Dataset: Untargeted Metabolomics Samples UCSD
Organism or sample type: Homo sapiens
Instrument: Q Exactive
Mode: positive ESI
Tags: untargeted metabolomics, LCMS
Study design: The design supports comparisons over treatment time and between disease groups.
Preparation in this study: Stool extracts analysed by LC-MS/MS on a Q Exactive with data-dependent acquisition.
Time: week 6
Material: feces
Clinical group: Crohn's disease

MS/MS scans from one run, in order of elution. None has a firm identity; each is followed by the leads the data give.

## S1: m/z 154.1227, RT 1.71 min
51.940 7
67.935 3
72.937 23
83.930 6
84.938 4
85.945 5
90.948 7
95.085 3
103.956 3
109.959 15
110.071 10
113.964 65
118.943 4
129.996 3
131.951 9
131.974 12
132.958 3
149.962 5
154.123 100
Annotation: Reads as inorganic or metal-containing ion. Estimated probability 0.80.

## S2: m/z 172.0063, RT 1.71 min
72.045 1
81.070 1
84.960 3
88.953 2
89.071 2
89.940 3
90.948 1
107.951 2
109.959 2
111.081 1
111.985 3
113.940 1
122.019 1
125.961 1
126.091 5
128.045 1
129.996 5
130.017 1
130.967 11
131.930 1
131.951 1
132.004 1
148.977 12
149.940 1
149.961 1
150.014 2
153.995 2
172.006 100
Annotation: Mass differences fit H2O to 153.995, C2H2O to 129.996, C2H4O2 to 111.985. Ion formula probably C6H6NO3S+. The call may need more than this one scan.

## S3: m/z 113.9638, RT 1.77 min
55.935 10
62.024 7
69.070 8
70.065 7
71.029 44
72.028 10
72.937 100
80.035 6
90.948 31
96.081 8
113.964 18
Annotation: Probably not a sample metabolite as such: iron adduct ion, FeC2H4NO+. Estimated probability 0.97.

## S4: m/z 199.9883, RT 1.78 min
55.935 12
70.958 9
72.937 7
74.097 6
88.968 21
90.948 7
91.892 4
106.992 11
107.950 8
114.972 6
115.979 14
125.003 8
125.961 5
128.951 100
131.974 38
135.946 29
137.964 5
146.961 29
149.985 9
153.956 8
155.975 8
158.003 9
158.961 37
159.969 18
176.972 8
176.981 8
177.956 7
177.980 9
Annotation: Reads as inorganic or metal-containing ion. Estimated probability 0.80.

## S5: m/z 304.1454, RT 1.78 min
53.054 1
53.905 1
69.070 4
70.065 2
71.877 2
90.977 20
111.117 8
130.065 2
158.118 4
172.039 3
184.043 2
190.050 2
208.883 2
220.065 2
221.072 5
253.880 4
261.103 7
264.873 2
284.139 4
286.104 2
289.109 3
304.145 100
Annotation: Mass differences fit HF to 284.139. Fragments with one fitting formula: 130.065 C9H8N+, 111.117 C8H15+, 70.065 C4H8N+, 69.070 C5H9+.

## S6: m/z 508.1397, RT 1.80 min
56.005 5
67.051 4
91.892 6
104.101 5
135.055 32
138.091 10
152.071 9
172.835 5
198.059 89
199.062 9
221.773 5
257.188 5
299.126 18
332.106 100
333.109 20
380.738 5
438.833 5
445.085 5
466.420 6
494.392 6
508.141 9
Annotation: Fragments with one fitting formula: 152.071 C8H10NO2+, 138.091 C8H12NO+.

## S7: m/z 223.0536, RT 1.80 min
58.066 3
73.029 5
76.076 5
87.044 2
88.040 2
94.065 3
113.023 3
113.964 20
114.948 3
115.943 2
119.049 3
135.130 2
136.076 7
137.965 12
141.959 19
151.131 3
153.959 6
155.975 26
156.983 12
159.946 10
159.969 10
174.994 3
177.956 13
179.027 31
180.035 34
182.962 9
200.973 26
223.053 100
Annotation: Fragments with one fitting formula: 136.076 C8H10NO+, 94.065 C6H8N+, 58.066 C3H8N+.

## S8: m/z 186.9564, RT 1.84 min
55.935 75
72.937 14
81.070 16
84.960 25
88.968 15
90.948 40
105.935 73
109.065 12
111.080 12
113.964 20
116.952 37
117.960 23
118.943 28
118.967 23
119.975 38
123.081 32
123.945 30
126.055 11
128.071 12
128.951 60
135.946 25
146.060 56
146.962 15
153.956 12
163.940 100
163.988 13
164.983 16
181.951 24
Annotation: Reads as inorganic or metal-containing ion. Estimated probability 0.80.

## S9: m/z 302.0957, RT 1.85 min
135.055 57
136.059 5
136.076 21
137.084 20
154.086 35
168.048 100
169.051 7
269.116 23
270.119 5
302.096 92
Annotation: Fragment formulas: 168.048 C8H10NOS+, 154.086 C8H12NO2+, 135.055 C7H7N2O+. [M+H]+ of C15H15N3O2S; best candidate, uncertain: Cc1c[nH]c(CSc2nc3ccc(O)cc3[nH]2)c(C)c1=O. Class: Benzimidazoles. Estimated probability 0.58.
Chance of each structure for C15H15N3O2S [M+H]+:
- Cc1c[nH]c(CSc2nc3ccc(O)cc3[nH]2)c(C)c1=O: 0.58
- COc1ccnc(CSc2nc3c(O)cccc3[nH]2)c1C (in silico): 0.04
- not listed: 0.38

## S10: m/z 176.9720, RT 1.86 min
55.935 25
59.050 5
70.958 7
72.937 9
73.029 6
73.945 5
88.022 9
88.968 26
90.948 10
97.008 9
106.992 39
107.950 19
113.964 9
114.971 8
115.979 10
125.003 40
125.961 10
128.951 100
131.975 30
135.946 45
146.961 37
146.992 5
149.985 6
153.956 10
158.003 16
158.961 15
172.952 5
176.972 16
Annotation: Reads as inorganic or metal-containing ion. Estimated probability 0.80.

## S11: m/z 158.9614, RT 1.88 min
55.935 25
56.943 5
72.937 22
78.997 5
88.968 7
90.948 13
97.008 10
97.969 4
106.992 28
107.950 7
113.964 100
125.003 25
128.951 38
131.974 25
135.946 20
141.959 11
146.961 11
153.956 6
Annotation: Reads as inorganic or metal-containing ion. Estimated probability 0.80.

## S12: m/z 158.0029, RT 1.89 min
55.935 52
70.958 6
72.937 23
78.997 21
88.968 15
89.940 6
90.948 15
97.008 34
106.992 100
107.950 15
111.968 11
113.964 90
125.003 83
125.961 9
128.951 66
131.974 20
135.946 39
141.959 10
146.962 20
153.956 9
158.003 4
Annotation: Reads as inorganic or metal-containing ion. A better scan would help confirm this. Estimated probability 0.78.

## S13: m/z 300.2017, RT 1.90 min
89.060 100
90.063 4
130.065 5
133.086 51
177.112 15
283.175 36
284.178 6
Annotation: Mass differences fit NH3 to 283.175. Fragment formulas: 283.175 C12H27O7+, 133.086 C6H13O3+, 89.060 C4H9O2+. [M+NH4]+ of C12H26O7; best candidate, uncertain: Hexaethylene glycol, OCCOCCOCCOCCOCCOCCO. Class: Organooxygen compounds. Estimated probability 0.66.
Chance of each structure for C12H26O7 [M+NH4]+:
- Hexaethylene glycol, OCCOCCOCCOCCOCCOCCO: 0.66
- not listed: 0.34

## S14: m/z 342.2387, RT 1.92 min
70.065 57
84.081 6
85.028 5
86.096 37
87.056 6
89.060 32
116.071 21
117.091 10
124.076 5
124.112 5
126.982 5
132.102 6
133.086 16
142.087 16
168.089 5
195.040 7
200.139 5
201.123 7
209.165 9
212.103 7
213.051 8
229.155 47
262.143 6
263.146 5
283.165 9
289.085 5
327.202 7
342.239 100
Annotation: Mass differences fit C3H9N to 283.165. Fragments: 229.155 C11H21N2O3+, 116.071 C5H10NO2+, 86.096 C5H12N+, 70.065 C4H8N+. Tentatively diprotin A, CCC(C)C(N)C(=O)N1CCCC1C(=O)NC(C(=O)O)C(C)CC or a related isomer (C17H31N3O4, [M+H]+). Estimated probability 0.56.
Chance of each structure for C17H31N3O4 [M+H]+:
- diprotin A, CCC(C)C(N)C(=O)N1CCCC1C(=O)NC(C(=O)O)C(C)CC: 0.15
- Ile-Ile-Pro, CCC(C)C(N)C(=O)NC(C(=O)N1CCCC1C(=O)O)C(C)CC: 0.05
- not listed: 0.80

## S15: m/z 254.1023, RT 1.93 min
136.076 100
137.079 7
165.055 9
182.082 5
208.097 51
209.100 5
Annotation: Mass differences fit CH2O2 to 208.097. Assigned ions: 208.097 C11H14NO3+, 182.082 C9H12NO3+, 165.055 C9H9O3+, 136.076 C8H10NO+. Likely N-Lactoyl-tyrosine (N-Lac-Tyr), CC(O)C(=O)NC(Cc1ccc(O)cc1)C(=O)O (C12H15NO5, [M+H]+). Class: Carboxylic acids and derivatives. Estimated probability 0.74.
Chance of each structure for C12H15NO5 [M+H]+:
- N-Lactoyl-tyrosine (N-Lac-Tyr), CC(O)C(=O)NC(Cc1ccc(O)cc1)C(=O)O: 0.74
- not listed: 0.26

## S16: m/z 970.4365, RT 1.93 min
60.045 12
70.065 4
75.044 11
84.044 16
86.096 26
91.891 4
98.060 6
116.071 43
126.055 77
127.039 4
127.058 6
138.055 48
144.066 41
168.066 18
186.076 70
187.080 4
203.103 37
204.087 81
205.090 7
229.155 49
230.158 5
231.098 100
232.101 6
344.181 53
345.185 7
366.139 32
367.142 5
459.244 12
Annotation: Fragments with one fitting formula: 144.066 C6H10NO3+, 138.055 C7H8NO2+, 126.055 C6H8NO2+, 116.071 C5H10NO2+, 86.096 C5H12N+.

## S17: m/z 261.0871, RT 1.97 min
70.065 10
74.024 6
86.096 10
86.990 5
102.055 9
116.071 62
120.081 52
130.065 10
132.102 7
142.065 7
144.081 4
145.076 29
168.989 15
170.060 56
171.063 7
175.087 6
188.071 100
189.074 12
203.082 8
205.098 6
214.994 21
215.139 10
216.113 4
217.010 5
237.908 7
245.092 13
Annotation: Assigned ions: 188.071 C11H10NO2+, 170.060 C11H8NO+, 145.076 C9H9N2+, 120.081 C8H10N+. [M+H]+ of C13H12N2O4; best candidate, uncertain: O=C(O)C1Cc2c([nH]c3ccccc23)C(C(=O)O)N1. Estimated probability 0.52.
Chance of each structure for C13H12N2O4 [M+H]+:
- O=C(O)C1Cc2c([nH]c3ccccc23)C(C(=O)O)N1: 0.52
- O=CC(=O)NC(Cc1c[nH]c2ccccc12)C(=O)O (in silico): 0.03
- not listed: 0.45

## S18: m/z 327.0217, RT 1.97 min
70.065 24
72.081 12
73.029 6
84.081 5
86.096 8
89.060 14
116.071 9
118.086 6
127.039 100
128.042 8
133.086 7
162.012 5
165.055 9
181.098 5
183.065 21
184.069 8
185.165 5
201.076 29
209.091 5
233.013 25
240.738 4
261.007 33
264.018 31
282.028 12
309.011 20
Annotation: Mass differences fit H2O to 309.011. [M+H]+ of C11H10N4O4S2; best candidate, uncertain: Hirudonucleodisulfide b, CSc1c(C(O)CO)sc2nc3[nH]c(=O)[nH]c(=O)c3nc12. A better scan would help confirm this. Estimated probability 0.54.
Chance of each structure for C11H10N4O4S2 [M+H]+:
- Hirudonucleodisulfide b, CSc1c(C(O)CO)sc2nc3[nH]c(=O)[nH]c(=O)c3nc12: 0.54
- not listed: 0.46

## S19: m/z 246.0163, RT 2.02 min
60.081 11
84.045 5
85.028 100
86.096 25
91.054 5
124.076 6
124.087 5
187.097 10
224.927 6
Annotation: Ion formula probably C10H9KNO4+. This ion alone may not settle the call. Estimated probability 0.65.
